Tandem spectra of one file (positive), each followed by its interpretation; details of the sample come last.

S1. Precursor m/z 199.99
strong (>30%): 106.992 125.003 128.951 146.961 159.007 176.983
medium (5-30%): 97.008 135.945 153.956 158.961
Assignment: Likely inorganic or metal-containing ion. Confidence 0.80. Retention 5.2 min.

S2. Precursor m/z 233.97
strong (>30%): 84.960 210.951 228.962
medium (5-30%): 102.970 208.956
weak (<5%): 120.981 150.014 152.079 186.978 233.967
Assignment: Likely inorganic or metal-containing ion. Confidence 0.80. Retention 5.6 min.

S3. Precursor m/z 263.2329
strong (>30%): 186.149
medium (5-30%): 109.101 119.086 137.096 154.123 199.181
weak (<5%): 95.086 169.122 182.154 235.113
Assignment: No formula scored well. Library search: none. Retention 5.8 min.

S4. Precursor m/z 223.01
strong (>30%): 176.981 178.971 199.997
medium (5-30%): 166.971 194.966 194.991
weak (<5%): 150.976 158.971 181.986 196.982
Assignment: Likely inorganic or metal-containing ion. Confidence 0.80. Retention 6.0 min.

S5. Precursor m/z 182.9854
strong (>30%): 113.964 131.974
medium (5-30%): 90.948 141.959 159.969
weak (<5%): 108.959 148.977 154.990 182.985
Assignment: Likely inorganic or metal-containing ion. Confidence 0.80. Retention 6.1 min.

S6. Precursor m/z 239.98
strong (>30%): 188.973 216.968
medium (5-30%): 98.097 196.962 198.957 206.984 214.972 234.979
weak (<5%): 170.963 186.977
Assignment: Likely inorganic or metal-containing ion. Confidence 0.80. Retention 6.3 min.

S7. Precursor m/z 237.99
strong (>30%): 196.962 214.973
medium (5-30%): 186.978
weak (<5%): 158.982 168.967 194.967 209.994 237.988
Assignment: Likely inorganic or metal-containing ion. Confidence 0.80. Retention 6.3 min.

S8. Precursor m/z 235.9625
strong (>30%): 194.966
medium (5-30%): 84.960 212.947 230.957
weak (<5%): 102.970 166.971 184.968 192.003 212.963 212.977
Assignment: Likely inorganic or metal-containing ion. Confidence 0.80. Retention 6.3 min.

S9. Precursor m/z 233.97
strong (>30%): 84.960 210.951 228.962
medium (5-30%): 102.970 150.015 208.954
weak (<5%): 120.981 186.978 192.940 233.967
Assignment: Likely inorganic or metal-containing ion. Confidence 0.80. Retention 6.3 min.

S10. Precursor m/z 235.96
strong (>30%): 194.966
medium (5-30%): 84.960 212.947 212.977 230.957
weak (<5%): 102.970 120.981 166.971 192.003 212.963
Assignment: Likely inorganic or metal-containing ion. Confidence 0.80. Retention 6.5 min.

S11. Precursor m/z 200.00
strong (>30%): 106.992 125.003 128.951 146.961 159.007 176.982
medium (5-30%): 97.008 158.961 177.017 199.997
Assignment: Likely inorganic or metal-containing ion. Confidence 0.80. Retention 6.7 min.

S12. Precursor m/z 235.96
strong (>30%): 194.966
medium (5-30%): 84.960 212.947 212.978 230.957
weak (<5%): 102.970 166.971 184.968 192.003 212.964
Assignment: Likely inorganic or metal-containing ion. Confidence 0.80. Retention 6.8 min.

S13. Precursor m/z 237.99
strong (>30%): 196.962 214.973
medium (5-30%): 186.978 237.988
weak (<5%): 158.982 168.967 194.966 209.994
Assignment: Likely inorganic or metal-containing ion. Confidence 0.80. Retention 6.9 min.

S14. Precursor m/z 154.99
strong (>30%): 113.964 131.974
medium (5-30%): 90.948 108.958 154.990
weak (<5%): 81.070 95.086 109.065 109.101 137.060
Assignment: Probably not a sample metabolite as such: iron adduct ion, FeC4H7N2O+. Confidence 0.92. Retention 6.9 min.

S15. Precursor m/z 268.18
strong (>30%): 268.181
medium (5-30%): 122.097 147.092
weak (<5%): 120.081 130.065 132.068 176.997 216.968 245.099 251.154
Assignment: No formula scored well. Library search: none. Retention 7.0 min.

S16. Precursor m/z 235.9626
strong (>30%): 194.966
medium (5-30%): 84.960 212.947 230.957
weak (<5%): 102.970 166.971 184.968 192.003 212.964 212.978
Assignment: Likely inorganic or metal-containing ion. Confidence 0.80. Retention 7.0 min.

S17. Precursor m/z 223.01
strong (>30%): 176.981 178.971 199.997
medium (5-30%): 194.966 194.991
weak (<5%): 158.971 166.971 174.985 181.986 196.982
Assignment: Likely inorganic or metal-containing ion. Confidence 0.80. Retention 7.1 min.

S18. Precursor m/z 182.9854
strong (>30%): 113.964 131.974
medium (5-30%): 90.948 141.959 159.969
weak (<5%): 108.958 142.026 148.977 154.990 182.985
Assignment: Likely inorganic or metal-containing ion. Confidence 0.80. Retention 7.2 min.

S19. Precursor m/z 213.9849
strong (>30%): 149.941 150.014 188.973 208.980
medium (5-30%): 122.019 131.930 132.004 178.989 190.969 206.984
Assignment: Likely inorganic or metal-containing ion. Confidence 0.80. Retention 7.2 min.

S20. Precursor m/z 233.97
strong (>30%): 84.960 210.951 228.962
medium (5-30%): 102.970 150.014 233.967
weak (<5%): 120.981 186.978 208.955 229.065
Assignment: Likely inorganic or metal-containing ion. Confidence 0.80. Retention 7.3 min.

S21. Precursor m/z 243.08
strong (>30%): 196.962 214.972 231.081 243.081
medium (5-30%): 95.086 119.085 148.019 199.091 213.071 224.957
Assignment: No formula scored well. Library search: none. Retention 7.3 min.

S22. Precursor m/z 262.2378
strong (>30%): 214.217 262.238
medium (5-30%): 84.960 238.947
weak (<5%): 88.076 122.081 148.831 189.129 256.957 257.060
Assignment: No formula scored well. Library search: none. Retention 7.5 min.

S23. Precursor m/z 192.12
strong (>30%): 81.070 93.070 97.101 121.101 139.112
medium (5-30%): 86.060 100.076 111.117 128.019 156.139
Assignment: No formula scored well. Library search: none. Retention 7.6 min.

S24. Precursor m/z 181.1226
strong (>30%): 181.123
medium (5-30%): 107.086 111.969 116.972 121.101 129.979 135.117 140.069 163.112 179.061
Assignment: No formula scored well. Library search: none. Retention 7.9 min.

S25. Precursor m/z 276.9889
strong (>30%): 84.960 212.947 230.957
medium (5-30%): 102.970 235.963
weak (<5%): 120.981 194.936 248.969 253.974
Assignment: Likely inorganic or metal-containing ion. Confidence 0.80. Retention 8.3 min.

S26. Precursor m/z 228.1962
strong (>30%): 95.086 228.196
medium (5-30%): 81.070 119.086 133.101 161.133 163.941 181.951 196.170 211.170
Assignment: No formula scored well. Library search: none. Retention 8.5 min.

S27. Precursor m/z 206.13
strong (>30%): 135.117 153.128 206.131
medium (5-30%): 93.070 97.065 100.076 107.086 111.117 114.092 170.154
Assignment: No formula scored well. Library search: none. Retention 8.6 min.

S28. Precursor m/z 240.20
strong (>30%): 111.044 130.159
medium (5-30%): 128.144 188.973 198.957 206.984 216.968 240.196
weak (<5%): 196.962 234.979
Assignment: No formula scored well. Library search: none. Retention 8.7 min.

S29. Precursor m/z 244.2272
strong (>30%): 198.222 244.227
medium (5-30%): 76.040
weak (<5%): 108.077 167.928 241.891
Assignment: No formula scored well. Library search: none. Retention 8.8 min.

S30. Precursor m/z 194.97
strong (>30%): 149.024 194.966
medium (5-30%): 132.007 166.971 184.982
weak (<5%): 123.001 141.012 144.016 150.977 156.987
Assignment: Likely inorganic or metal-containing ion. This scan alone may not settle the call. Confidence 0.78. Retention 8.9 min.

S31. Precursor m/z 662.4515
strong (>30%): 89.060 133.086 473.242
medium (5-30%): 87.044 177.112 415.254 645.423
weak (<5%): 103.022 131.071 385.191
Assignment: No formula scored well. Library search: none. Retention 9.0 min.

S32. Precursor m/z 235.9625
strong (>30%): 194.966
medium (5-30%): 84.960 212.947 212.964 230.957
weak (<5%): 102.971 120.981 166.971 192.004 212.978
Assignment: Likely inorganic or metal-containing ion. Confidence 0.80. Retention 9.0 min.

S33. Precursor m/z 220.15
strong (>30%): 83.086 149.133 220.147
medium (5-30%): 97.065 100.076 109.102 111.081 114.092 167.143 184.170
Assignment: No formula scored well. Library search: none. Retention 9.4 min.

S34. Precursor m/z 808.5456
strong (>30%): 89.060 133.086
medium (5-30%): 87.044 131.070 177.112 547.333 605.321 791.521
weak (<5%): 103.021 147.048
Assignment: No formula scored well. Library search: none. Retention 9.4 min.

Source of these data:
Acquired on: Q-Exactive
Run type: blank
Project: Pseudonitzschia Metabolomes
Tags: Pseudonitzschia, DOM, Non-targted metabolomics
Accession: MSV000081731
